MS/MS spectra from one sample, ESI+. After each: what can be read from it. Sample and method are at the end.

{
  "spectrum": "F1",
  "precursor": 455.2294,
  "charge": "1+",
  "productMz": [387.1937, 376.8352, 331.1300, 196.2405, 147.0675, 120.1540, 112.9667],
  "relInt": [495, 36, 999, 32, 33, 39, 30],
  "annotation": ["C22H23N6O+ (C3H4N2 lost)", "", "C18H15N6O+ (C7H12N2 lost)", "", "", "", ""]
}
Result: Tentative composition C25H27N8O+. A better scan would help confirm this. tR 277 s.

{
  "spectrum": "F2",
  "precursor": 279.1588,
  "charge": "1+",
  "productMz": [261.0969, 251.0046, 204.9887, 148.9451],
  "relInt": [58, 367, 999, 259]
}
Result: The ion is C16H23O4+. A better scan would help confirm this. Some main peaks are unassigned, so the spectrum may be mixed. tR 280 s.

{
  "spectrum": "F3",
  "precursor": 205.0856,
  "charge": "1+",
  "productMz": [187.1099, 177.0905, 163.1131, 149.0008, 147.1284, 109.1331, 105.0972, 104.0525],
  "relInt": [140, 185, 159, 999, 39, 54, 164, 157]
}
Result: Tentative composition C12H13O3+. A better scan would help confirm this. Some main peaks are unassigned, so the spectrum may be mixed. tR 286 s.

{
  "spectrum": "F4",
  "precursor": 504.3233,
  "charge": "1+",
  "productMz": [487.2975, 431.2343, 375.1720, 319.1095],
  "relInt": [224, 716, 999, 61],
  "annotation": ["C29H44O4P+ (NH3 lost)", "C25H36O4P+ (C4H11N lost)", "C21H28O4P+ (C8H19N lost)", "C17H20O4P+ (C12H27N lost)"]
}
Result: Tentative composition C29H47NO4P+. tR 295 s.
Candidates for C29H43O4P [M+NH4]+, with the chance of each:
  CC(C)(C)c1cc2c(c(C(C)(C)C)c1)OP(=O)(O)Oc1c(cc(C(C)(C)C)cc1C(C)(C)C)C2 47%
  none of these 53%

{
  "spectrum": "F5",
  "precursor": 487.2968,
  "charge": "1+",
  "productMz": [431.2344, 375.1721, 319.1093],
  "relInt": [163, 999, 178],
  "annotation": ["C25H36O4P+ (C4H8 lost)", "C21H28O4P+ (C8H16 lost)", "C17H20O4P+ (C12H24 lost)"]
}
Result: [M+H]+ of C29H43O4P; best candidate, uncertain: CC(C)(C)c1cc2c(c(C(C)(C)C)c1)OP(=O)(O)Oc1c(cc(C(C)(C)C)cc1C(C)(C)C)C2. Class: Organic phosphoric acids and derivatives. tR 296 s.
Candidates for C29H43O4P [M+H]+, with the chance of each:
  CC(C)(C)c1cc2c(c(C(C)(C)C)c1)OP(=O)(O)Oc1c(cc(C(C)(C)C)cc1C(C)(C)C)C2 54%
  CC(C)(C)c1ccc2c(C(C)(C)C)c1Cc1c(C(C)(C)C)ccc(c1C(C)(C)C)OP(=O)(O)O2 4%
  COP1(=O)Oc2c(cc(C(C)(C)C)cc2C(C)(C)C)-c2cc(C(C)(C)C)cc(C(C)(C)C)c2O1 4%
  CC(C)(C)c1cc2c(c(C(C)(C)C)c1)Cc1c(cc(C(C)(C)C)cc1C(C)(C)C)OP(=O)(O)O2 4%
  none of these 34%

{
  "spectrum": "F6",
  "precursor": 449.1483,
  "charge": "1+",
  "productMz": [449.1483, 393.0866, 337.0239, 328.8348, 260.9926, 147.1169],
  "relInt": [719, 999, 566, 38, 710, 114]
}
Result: Losses from the precursor: C4H8 to 393.0866. Low-mass fragments fit 147.1169 C11H15+. Tentative formulas, best first: C19H31O8P2+, score 0.33; C24H27NaO5P+, score 0.11. tR 297 s.

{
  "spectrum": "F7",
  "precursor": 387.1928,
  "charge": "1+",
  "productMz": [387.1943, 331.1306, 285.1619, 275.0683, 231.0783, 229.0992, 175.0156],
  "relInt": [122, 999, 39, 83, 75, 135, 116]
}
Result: Losses from the precursor: C4H8 to 331.1306. Tentative formulas, best first: C19H32O6P+, score 0.22. tR 304 s.

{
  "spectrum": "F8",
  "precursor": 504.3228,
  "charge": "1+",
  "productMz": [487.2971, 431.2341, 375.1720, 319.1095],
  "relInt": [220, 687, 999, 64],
  "annotation": ["C29H44O4P+ (NH3 lost)", "C25H36O4P+ (C4H11N lost)", "C21H28O4P+ (C8H19N lost)", "C17H20O4P+ (C12H27N lost)"]
}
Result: Tentative composition C29H47NO4P+. tR 319 s.
Candidates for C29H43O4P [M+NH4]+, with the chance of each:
  CC(C)(C)c1cc2c(c(C(C)(C)C)c1)OP(=O)(O)Oc1c(cc(C(C)(C)C)cc1C(C)(C)C)C2 47%
  none of these 53%

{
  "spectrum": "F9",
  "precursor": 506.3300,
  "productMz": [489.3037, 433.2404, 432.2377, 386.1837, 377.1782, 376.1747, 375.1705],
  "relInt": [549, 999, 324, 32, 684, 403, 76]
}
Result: Losses from the precursor: NH3 to 489.3037. tR 326 s.

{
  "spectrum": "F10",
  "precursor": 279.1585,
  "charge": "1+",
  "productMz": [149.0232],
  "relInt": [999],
  "annotation": ["C8H5O3+ (C8H18O lost)"]
}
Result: [M+H]+ of C16H22O4; a weak lead is Dibutyl phthalate, CCCCOC(=O)c1ccccc1C(=O)OCCCC or something close to it. Class: Benzene and substituted derivatives. tR 337 s.
Candidates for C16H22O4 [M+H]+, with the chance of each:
  Dibutyl phthalate, CCCCOC(=O)c1ccccc1C(=O)OCCCC 52%
  Diisobutyl phthalate, CC(C)COC(=O)c1ccccc1C(=O)OCC(C)C 7%
  MEHP, CCCCC(CC)COC(=O)c1ccccc1C(=O)O 5%
  none of these 36%

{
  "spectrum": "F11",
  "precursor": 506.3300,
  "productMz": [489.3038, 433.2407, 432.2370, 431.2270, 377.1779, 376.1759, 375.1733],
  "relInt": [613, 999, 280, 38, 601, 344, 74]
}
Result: Losses from the precursor: NH3 to 489.3038. Tentative formulas, best first: C29H48NO4S+, score 0.13. tR 347 s.

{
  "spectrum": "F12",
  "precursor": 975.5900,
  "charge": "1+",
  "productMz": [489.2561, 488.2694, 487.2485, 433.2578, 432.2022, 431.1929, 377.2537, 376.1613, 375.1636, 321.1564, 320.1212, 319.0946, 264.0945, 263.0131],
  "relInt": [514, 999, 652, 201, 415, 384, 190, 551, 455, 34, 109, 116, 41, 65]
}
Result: Tentative composition C58H87O8P2+. What was isolated is the M+2 isotope of that ion. tR 359 s.

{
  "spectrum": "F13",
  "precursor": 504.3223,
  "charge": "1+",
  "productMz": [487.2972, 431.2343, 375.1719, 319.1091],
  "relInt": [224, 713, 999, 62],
  "annotation": ["C29H44O4P+ (NH3 lost)", "C25H36O4P+ (C4H11N lost)", "C21H28O4P+ (C8H19N lost)", "C17H20O4P+ (C12H27N lost)"]
}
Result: Tentative composition C29H47NO4P+. tR 360 s.
Candidates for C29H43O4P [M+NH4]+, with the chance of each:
  CC(C)(C)c1cc2c(c(C(C)(C)C)c1)OP(=O)(O)Oc1c(cc(C(C)(C)C)cc1C(C)(C)C)C2 47%
  none of these 53%

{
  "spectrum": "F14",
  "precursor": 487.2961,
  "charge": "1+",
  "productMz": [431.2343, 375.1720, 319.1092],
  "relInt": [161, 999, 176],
  "annotation": ["C25H36O4P+ (C4H8 lost)", "C21H28O4P+ (C8H16 lost)", "C17H20O4P+ (C12H24 lost)"]
}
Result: [M+H]+ of C29H43O4P; best candidate, uncertain: CC(C)(C)c1cc2c(c(C(C)(C)C)c1)OP(=O)(O)Oc1c(cc(C(C)(C)C)cc1C(C)(C)C)C2. Class: Organic phosphoric acids and derivatives. tR 361 s.
Candidates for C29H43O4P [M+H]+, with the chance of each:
  CC(C)(C)c1cc2c(c(C(C)(C)C)c1)OP(=O)(O)Oc1c(cc(C(C)(C)C)cc1C(C)(C)C)C2 54%
  CC(C)(C)c1ccc2c(C(C)(C)C)c1Cc1c(C(C)(C)C)ccc(c1C(C)(C)C)OP(=O)(O)O2 4%
  COP1(=O)Oc2c(cc(C(C)(C)C)cc2C(C)(C)C)-c2cc(C(C)(C)C)cc(C(C)(C)C)c2O1 4%
  CC(C)(C)c1cc2c(c(C(C)(C)C)c1)Cc1c(cc(C(C)(C)C)cc1C(C)(C)C)OP(=O)(O)O2 4%
  none of these 34%

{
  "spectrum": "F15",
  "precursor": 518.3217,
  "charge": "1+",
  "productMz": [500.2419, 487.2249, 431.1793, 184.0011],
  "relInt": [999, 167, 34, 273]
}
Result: The ion is C26H49NO7P+. A better scan would help confirm this. Some main peaks are unassigned, so the spectrum may be mixed. tR 366 s.

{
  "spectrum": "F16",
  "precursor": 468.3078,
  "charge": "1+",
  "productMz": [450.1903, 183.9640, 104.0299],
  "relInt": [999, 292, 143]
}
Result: The ion is C22H47NO7P+. A better scan would help confirm this. Some main peaks are unassigned, so the spectrum may be mixed. tR 373 s.

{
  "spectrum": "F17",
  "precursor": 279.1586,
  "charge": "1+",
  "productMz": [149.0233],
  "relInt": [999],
  "annotation": ["C8H5O3+ (C8H18O lost)"]
}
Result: [M+H]+ of C16H22O4; a weak lead is Dibutyl phthalate, CCCCOC(=O)c1ccccc1C(=O)OCCCC or something close to it. Class: Benzene and substituted derivatives. tR 373 s.
Candidates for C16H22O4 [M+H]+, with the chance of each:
  Dibutyl phthalate, CCCCOC(=O)c1ccccc1C(=O)OCCCC 52%
  Diisobutyl phthalate, CC(C)COC(=O)c1ccccc1C(=O)OCC(C)C 7%
  MEHP, CCCCC(CC)COC(=O)c1ccccc1C(=O)O 5%
  none of these 36%

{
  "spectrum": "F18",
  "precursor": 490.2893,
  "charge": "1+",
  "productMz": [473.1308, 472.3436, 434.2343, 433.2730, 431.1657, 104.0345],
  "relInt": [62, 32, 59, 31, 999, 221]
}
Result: Tentative composition C22H46NNaO7P+. Some main peaks are unassigned, so the spectrum may be mixed. tR 379 s.

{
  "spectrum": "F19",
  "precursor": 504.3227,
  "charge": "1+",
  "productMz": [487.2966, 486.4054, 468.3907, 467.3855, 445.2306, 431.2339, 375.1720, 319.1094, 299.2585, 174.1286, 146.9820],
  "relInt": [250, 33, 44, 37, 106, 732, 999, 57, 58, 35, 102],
  "annotation": ["C29H44O4P+ (NH3 lost)", "", "", "", "", "C25H36O4P+ (C4H11N lost)", "C21H28O4P+ (C8H19N lost)", "C17H20O4P+ (C12H27N lost)", "", "", ""]
}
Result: Tentative composition C29H47NO4P+. tR 390 s.
Candidates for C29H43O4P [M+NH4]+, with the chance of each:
  CC(C)(C)c1cc2c(c(C(C)(C)C)c1)OP(=O)(O)Oc1c(cc(C(C)(C)C)cc1C(C)(C)C)C2 47%
  none of these 53%

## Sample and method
Organism or sample type: Homo sapiens
MS platform: LTQ Velos ETD
Clinical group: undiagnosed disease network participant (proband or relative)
Method: LC-MS/MS lipidomics, positive mode
Material: blood plasma
Study: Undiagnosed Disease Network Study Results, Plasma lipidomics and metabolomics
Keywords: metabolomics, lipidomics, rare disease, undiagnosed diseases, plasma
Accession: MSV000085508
